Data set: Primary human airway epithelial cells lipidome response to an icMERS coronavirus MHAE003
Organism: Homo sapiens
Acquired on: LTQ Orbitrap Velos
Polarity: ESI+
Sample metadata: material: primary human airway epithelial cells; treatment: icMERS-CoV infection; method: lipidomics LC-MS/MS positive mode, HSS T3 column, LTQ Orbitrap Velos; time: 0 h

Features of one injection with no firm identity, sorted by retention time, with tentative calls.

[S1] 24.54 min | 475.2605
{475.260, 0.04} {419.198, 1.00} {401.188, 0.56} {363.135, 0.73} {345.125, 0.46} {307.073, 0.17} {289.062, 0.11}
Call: Neutral losses: C4H8 to 419.198. Ranked ion formulas (unconfirmed): C27H40O5P+ (score 0.46, explains 100%); C29H35N2O4+ (score 0.11, explains 97%); C26H39N2O4S+ (score 0.10, explains 97%). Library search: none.

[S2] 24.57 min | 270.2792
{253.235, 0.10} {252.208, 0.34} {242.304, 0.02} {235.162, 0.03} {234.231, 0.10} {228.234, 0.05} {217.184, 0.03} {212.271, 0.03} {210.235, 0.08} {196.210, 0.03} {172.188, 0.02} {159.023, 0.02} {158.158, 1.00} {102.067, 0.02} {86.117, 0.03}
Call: Ion formula probably C17H36NO+. Some main peaks are unassigned, so the spectrum may be mixed.

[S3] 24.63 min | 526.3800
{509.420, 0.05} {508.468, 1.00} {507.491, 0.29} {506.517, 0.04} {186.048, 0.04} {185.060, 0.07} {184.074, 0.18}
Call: Ion formula probably C26H55NO7P+. What was isolated is the M+2 isotope of that ion.

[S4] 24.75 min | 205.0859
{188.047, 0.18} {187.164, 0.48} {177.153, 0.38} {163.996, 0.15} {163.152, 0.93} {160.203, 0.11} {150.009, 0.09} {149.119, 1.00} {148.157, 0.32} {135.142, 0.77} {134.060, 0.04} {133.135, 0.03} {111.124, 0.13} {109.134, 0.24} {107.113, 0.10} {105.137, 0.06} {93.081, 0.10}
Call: Composition C12H13O3+; not identified further. This scan alone may not settle the call. Some main peaks are unassigned, so the spectrum may be mixed.

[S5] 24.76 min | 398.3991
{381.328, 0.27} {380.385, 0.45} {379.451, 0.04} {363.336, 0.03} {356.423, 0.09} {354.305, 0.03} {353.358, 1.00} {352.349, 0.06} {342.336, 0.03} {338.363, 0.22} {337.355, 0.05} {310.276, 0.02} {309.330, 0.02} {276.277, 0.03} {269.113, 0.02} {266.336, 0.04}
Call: Ion formula probably C25H52NO2+. Some main peaks are unassigned, so the spectrum may be mixed.

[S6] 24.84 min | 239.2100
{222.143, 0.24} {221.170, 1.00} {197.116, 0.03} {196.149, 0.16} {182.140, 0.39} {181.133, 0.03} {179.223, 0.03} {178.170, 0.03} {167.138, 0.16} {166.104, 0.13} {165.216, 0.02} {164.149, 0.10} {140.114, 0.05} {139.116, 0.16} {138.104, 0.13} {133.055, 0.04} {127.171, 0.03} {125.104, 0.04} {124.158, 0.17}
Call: Composition C14H27N2O+; not identified further. This scan alone may not settle the call. Some main peaks are unassigned, so the spectrum may be mixed.

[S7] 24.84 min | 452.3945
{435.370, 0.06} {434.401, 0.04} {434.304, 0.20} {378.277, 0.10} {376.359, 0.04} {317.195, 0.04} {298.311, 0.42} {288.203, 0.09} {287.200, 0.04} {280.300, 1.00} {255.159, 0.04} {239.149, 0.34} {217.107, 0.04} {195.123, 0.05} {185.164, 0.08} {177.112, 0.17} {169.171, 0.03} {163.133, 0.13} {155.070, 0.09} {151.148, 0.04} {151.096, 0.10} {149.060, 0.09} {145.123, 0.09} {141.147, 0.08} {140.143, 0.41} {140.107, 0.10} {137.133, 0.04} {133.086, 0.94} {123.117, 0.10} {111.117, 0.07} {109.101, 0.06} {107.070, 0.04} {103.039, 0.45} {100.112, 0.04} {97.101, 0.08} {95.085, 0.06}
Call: Composition C24H54NO6+; not identified further. Likely class: Organooxygen compounds. This scan alone may not settle the call. (p = 0.98)

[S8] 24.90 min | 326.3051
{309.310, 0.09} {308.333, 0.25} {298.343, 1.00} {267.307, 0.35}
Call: Ion formula probably C20H40NO2+. Some main peaks are unassigned, so the spectrum may be mixed.

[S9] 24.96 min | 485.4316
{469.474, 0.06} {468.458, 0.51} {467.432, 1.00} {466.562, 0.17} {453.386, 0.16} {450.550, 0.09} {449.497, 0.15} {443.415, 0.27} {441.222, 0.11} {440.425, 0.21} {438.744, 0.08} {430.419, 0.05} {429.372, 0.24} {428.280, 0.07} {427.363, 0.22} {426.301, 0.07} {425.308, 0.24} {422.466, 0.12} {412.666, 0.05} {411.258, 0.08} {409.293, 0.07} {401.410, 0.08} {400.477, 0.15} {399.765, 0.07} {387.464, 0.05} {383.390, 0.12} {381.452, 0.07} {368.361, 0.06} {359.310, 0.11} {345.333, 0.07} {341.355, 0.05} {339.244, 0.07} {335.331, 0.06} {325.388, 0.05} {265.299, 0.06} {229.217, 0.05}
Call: Ion formula probably C28H57N2O4+. This scan alone may not settle the call. Some main peaks are unassigned, so the spectrum may be mixed.

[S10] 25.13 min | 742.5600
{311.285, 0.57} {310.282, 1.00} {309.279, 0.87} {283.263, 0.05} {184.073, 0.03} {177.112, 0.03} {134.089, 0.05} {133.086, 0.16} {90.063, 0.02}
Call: Ion formula probably C38H78NO12+. What was isolated is the M+2 isotope of that ion.

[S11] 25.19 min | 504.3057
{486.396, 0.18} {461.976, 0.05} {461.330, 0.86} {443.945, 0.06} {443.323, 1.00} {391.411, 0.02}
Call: Composition C23H48NNaO7P+; not identified further. This scan alone may not settle the call.

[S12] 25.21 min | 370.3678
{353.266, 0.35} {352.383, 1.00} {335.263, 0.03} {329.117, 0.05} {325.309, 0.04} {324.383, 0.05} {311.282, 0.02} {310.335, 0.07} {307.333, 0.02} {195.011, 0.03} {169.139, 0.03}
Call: Composition C23H48NO2+; not identified further. This scan alone may not settle the call. Some main peaks are unassigned, so the spectrum may be mixed.

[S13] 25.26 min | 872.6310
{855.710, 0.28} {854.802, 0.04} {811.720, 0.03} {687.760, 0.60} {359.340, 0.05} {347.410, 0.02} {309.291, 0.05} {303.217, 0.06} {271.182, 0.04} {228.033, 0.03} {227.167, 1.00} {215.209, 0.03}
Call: Ion formula probably C44H90NO15+. This scan alone may not settle the call. (p = 0.84)

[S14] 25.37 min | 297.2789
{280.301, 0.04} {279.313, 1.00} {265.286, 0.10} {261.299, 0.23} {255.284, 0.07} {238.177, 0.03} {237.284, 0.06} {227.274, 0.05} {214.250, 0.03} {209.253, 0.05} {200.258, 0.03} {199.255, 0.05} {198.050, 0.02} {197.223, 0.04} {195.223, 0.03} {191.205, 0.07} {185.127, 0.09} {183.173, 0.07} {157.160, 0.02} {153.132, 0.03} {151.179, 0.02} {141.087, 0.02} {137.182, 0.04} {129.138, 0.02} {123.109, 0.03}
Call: Main product ions: 227.274 C16H35+, 183.173 C12H23O+. Ion formula probably C19H37O2+. Some main peaks are unassigned, so the spectrum may be mixed.

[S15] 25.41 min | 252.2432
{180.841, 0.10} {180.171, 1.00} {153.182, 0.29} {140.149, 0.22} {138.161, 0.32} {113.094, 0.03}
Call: Composition C15H30N3+; not identified further. This scan alone may not settle the call. Some main peaks are unassigned, so the spectrum may be mixed.
